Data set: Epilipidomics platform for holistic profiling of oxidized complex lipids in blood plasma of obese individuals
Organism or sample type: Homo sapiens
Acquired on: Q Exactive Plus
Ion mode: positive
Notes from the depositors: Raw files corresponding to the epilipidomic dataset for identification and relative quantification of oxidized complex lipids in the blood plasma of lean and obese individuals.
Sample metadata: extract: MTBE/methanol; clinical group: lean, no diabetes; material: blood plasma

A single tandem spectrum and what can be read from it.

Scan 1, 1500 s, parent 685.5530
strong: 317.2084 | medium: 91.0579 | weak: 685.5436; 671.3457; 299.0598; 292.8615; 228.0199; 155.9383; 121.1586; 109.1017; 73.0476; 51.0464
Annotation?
Best ion formula, uncertain: C45H74NaO3+. A better scan would help confirm this.
